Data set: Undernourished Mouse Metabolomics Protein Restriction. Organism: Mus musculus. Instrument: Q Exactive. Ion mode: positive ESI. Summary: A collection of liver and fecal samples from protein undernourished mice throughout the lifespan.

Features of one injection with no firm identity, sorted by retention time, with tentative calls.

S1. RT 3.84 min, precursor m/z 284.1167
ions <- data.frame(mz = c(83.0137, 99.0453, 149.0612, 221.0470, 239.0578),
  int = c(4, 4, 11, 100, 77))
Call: Mass differences fit C2H7N to 239.0578. Candidate ion formulas, none certain: C13H19ClN3O2+ (score 0.27, explains 95%); C10H22NO6S+ (score 0.27, explains 89%). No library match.

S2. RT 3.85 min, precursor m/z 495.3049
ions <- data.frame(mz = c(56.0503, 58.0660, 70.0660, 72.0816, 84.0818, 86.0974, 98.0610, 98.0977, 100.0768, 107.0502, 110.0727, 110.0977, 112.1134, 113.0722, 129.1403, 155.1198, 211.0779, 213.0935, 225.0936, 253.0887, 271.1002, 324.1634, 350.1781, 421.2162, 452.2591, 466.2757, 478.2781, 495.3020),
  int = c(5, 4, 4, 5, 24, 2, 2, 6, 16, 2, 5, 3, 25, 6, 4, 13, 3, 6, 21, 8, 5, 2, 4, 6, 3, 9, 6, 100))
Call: Mass differences fit NH3 to 478.2781. By mass alone: 113.0722 C5H9N2O+, 112.1134 C7H14N+, 110.0977 C7H12N+, 107.0502 C7H7O+, 100.0768 C5H10NO+, 98.0977 C6H12N+, 98.0610 C5H8NO+, 86.0974 C5H12N+, 84.0818 C5H10N+, 72.0816 C4H10N+, 70.0660 C4H8N+, 58.0660 C3H8N+, 56.0503 C3H6N+. Often a marker: 84.0818 (lysine or pipecolate immonium); isomers are possible. Formula: undetermined. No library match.

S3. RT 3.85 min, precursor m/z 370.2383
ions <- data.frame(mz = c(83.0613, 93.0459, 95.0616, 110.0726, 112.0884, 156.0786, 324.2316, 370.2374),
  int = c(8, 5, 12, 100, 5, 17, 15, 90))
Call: Mass differences fit CH2O2 to 324.2316. By mass alone: 95.0616 C5H7N2+, 83.0613 C4H7N2+. Formula: undetermined. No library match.

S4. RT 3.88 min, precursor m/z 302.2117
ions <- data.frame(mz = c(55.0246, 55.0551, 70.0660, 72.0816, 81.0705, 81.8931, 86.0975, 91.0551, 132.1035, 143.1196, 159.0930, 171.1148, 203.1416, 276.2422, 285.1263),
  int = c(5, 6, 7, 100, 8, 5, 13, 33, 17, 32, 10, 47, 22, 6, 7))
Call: By mass alone: 91.0551 C7H7+, 86.0975 C5H12N+, 81.0705 C6H9+, 72.0816 C4H10N+, 70.0660 C4H8N+, 55.0551 C4H7+. Often a marker: 91.0551 (benzyl or tropylium); isomers are possible. Formula: undetermined. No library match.

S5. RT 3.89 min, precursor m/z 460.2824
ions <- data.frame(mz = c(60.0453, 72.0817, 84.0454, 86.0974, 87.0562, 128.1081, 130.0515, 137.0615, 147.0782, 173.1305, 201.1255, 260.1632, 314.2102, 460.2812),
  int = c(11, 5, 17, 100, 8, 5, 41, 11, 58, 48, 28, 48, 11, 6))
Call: By mass alone: 87.0562 C3H7N2O+, 86.0974 C5H12N+, 84.0454 C4H6NO+, 60.0453 C2H6NO+. Often a marker: 86.0974 (leucine or isoleucine immonium), 84.0454 (glutamate or glutamine fragment); isomers are possible. Formula: undetermined. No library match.

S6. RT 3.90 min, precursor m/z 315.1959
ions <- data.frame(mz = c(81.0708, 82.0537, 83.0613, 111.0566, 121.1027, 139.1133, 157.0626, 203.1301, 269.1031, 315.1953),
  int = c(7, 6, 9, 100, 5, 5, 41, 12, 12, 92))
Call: Tentative composition C20H27O3+. The call may need more than this one scan. Some main peaks are unassigned, so the spectrum may be mixed.

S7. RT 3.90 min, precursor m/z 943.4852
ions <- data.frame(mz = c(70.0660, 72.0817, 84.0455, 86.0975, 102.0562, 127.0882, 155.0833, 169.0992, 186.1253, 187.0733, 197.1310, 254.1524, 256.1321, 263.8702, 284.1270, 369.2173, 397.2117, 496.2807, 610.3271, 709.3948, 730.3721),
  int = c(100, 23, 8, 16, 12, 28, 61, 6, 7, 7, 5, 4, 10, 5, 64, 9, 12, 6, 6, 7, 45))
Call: By mass alone: 102.0562 C4H8NO2+, 86.0975 C5H12N+, 84.0455 C4H6NO+, 72.0817 C4H10N+, 70.0660 C4H8N+. Often a marker: 86.0975 (leucine or isoleucine immonium), 70.0660 (proline immonium); isomers are possible. Formula: undetermined. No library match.

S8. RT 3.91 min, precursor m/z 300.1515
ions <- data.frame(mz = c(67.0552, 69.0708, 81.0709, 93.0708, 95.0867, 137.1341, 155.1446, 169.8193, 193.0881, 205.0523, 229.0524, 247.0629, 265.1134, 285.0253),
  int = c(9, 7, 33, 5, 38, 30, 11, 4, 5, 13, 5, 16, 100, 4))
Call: Mass differences fit H2O + NH3 to 265.1134. By mass alone: 95.0867 C7H11+, 93.0708 C7H9+, 81.0709 C6H9+, 69.0708 C5H9+, 67.0552 C5H7+. Candidate ion formulas, none certain: C17H19FN3O+ (score 0.11, explains 66%). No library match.
